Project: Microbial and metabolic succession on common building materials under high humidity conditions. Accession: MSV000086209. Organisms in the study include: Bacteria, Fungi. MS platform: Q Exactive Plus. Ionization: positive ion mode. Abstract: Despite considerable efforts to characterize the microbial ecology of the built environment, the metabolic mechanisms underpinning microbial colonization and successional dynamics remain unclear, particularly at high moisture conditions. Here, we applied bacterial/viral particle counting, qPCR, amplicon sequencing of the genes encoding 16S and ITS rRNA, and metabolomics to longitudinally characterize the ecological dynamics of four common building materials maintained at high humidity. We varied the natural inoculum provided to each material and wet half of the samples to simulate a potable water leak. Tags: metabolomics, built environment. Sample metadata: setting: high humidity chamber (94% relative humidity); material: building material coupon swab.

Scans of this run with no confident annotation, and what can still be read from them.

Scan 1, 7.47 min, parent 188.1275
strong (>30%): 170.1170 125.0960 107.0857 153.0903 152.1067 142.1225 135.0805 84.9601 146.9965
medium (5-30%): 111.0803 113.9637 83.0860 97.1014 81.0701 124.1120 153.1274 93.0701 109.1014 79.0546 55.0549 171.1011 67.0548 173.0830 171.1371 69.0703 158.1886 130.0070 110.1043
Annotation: Tentatively 9-amino-9-oxononanoic acid, NC(=O)CCCCCCCC(=O)O (C9H17NO3, [M+H]+).
Chance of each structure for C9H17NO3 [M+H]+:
  50% 9-amino-9-oxononanoic acid, NC(=O)CCCCCCCC(=O)O
  7% 8-amino-7-oxononanoic acid, CC(N)C(=O)CCCCCC(=O)O
  5% 8-amino-2-methyl-8-oxooctanoic acid, CC(CCCCCC(N)=O)C(=O)O
  38% something else
Peak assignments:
  171.1011 C9H15O3+ (loss of NH3)
  170.1170 C9H16NO2+ (loss of H2O)
  153.0903 C9H13O2+ (loss of H2O + NH3)
  152.1067 C9H14NO+ (loss of 2 H2O)
  142.1225 C8H16NO+ (loss of CH2O2)
  135.0805 C9H11O+ (loss of 2 H2O + NH3)
  125.0960 C8H13O+ (loss of CH5NO2)
  124.1120 C8H14N+ (loss of CH2O2 + H2O)
  111.0803 C7H11O+ (loss of C2H7NO2)
  109.1014 C8H13+ (loss of CH5NO3)
  107.0857 C8H11+ (loss of CH7NO3)
  97.1014 C7H13+ (loss of C2H5NO3)
  93.0701 C7H9+ (loss of C2H9NO3)
  83.0860 C6H11+ (loss of C3H7NO3)
  81.0701 C6H9+ (loss of C3H9NO3)
  79.0546 C6H7+ (loss of C3H11NO3)
  69.0703 C5H9+ (loss of C4H9NO3)
  67.0548 C5H7+ (loss of C4H11NO3)
  55.0549 C4H7+ (loss of C5H11NO3)

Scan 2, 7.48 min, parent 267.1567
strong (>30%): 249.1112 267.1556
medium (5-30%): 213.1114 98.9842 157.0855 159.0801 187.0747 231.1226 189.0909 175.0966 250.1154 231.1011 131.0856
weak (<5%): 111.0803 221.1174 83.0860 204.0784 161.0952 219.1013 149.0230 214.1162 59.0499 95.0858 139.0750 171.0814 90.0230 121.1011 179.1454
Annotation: Tentative composition C15H23O4+. This spectrum alone may not be enough to confirm it. Much of the strong signal is not assigned to this ion.

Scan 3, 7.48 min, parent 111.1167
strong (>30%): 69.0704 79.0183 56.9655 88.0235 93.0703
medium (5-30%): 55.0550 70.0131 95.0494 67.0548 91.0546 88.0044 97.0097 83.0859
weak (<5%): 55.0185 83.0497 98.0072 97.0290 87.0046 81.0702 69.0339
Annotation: Composition C8H15+; not identified further. A better scan would help confirm this.

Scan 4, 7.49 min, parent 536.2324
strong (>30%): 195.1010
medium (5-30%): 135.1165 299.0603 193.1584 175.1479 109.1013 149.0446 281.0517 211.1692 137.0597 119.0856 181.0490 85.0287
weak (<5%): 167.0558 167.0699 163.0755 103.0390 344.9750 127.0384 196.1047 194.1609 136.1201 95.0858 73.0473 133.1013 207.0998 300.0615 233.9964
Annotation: Low-mass fragments fit 135.1165 C10H15+, 119.0856 C9H11+, 109.1013 C8H13+, 85.0287 C4H5O2+.

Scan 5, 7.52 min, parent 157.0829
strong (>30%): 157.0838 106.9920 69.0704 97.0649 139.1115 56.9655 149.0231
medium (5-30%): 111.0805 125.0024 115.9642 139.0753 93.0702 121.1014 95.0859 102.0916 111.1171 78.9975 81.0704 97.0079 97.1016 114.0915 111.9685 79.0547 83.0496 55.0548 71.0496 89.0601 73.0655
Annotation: Tentative composition C6H14NaO3+. A better scan would help confirm this. Much of the strong signal is not assigned to this ion.

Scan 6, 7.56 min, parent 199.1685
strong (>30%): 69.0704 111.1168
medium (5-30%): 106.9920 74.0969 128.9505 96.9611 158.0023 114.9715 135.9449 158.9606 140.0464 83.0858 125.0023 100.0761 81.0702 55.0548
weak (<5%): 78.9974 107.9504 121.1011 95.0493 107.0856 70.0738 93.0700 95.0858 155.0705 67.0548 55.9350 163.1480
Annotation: Composition C12H23O2+; not identified further. A better scan would help confirm this. Much of the strong signal is not assigned to this ion.

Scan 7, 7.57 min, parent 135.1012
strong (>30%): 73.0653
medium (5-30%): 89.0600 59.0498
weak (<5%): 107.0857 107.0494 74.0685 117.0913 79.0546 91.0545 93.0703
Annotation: Likely 2-(2-Ethoxyethoxy)ethanol, CCOCCOCCO (C6H14O3, [M+H]+).
Chance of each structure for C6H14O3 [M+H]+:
  80% 2-(2-Ethoxyethoxy)ethanol, CCOCCOCCO
  20% something else
Peak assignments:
  89.0600 C4H9O2+ (loss of C2H6O)
  73.0653 C4H9O+ (*CCOCC)
  59.0498 C3H7O+ (loss of C3H8O2)

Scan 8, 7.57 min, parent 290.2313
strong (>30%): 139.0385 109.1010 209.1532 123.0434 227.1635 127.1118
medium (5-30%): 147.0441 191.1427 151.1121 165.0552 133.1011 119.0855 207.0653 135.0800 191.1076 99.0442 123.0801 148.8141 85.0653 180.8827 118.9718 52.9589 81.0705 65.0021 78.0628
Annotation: Tentative composition C15H32NO4+.
Peak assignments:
  227.1635 C13H23O3+ (loss of C2H9NO)
  209.1532 C13H21O2+ (loss of C2H11NO2)
  191.1427 C13H19O+ (loss of C2H13NO3)
  151.1121 C10H15O+ (loss of C5H17NO3)
  135.0800 C9H11O+ (loss of C6H21NO3)
  133.1011 C10H13+ (loss of C5H19NO4)
  127.1118 C8H15O+ (loss of C7H17NO3)
  123.0801 C8H11O+ (loss of C7H21NO3)
  123.0434 C7H7O2+ (loss of C8H25NO2)
  119.0855 C9H11+ (loss of C6H21NO4)
  109.1010 C8H13+ (loss of C7H19NO4)
  99.0442 C5H7O2+ (loss of C10H25NO2)
  85.0653 C5H9O+
  81.0705 C6H9+
  65.0021 C4HO+

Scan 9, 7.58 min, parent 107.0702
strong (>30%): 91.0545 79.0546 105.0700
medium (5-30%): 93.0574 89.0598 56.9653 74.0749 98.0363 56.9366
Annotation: Composition C4H11O3+; not identified further. Much of the strong signal is not assigned to this ion.

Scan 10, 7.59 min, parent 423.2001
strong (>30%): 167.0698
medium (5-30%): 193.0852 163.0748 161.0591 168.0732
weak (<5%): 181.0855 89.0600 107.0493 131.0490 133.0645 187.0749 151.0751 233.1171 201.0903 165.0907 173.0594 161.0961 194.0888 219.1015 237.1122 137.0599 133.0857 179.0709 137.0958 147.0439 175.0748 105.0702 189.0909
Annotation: Tentatively 5,5'-Dimethoxysecoisolariciresinol, COc1cc(CC(CO)C(CO)Cc2cc(OC)c(O)c(OC)c2)cc(OC)c1O (C22H30O8, [M+H]+). Likely class: Dibenzylbutane lignans.
Chance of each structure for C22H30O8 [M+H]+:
  55% 5,5'-Dimethoxysecoisolariciresinol, COc1cc(CC(CO)C(CO)Cc2cc(OC)c(O)c(OC)c2)cc(OC)c1O
  4% COc1cc(CC(O)C(O)CC(O)CCc2cc(OC)c(O)c(OC)c2)ccc1O
  41% something else
Peak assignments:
  193.0852 C11H13O3+
  181.0855 C10H13O3+
  167.0698 C9H11O3+
  163.0748 C10H11O2+
  161.0591 C10H9O2+
  107.0493 C7H7O+
  89.0600 C4H9O2+

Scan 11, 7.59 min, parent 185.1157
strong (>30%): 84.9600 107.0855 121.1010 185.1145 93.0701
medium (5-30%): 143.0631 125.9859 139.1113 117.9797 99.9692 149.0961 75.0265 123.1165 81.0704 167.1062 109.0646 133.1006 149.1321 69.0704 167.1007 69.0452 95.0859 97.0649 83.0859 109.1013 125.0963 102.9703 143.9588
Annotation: Composition C10H17O3+; not identified further. A better scan would help confirm this.

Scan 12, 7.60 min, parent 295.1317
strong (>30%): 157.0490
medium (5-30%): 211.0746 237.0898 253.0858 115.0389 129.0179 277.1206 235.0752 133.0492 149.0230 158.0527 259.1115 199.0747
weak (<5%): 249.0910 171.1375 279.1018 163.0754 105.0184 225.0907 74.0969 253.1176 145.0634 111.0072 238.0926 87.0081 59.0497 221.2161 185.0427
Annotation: Tentative composition C19H19O3+. Much of the strong signal is not assigned to this ion.

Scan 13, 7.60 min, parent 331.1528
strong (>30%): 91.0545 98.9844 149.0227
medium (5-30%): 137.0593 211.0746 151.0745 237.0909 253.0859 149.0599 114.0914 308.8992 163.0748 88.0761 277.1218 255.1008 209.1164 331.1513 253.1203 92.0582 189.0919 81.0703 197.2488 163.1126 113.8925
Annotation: C19H23O5+; most likely C19H22O5 as [M+H]+. No structure assigned.
Peak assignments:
  331.1513 precursor
  277.1218 C19H17O2+ (loss of 3 H2O)
  255.1008 C16H15O3+ (loss of C3H8O2)
  253.0859 C16H13O3+ (loss of C3H10O2)
  237.0909 C16H13O2+ (loss of C3H10O3)
  211.0746 C14H11O2+ (loss of C5H12O3)
  209.1164 C12H17O3+ (loss of C7H6O2)
  163.0748 C10H11O2+ (loss of C9H12O3)
  151.0745 C9H11O2+ (loss of C10H12O3)
  149.0599 C9H9O2+ (loss of C10H14O3)
  149.0227 C8H5O3+ (loss of C11H18O2)
  137.0593 C8H9O2+ (loss of C11H14O3)
  91.0545 C7H7+
  81.0703 C6H9+

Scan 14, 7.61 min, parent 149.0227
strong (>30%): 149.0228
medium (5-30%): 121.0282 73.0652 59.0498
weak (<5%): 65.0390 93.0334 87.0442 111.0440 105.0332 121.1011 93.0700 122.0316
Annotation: Composition C8H5O3+; not identified further.

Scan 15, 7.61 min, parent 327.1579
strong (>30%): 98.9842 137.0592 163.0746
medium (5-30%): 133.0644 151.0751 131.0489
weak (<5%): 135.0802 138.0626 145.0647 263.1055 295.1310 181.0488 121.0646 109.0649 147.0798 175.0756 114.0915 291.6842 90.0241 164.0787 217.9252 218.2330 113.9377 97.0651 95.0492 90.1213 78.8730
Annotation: Composition C20H23O4+; not identified further.
Chance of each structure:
  30% Secoisolariciresinol, COc1cc(CC(CO)C(CO)Cc2ccc(O)c(OC)c2)ccc1O as [M+H-2H2O]+
  5% CC=Cc1cc(OC)c2c(c1)C(C)C(c1ccc(O)c(OC)c1)O2 as [M+H]+
  65% something else
Peak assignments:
  263.1055 C18H15O2+ (loss of C2H8O2)
  163.0746 C10H11O2+ (loss of C10H12O2)
  151.0751 C9H11O2+ (loss of C11H12O2)
  145.0647 C10H9O+ (loss of C10H14O3)
  137.0592 C8H9O2+ (loss of C12H14O2)
  135.0802 C9H11O+ (loss of C11H12O3)
  133.0644 C9H9O+ (loss of C11H14O3)
  131.0489 C9H7O+ (loss of C11H16O3)
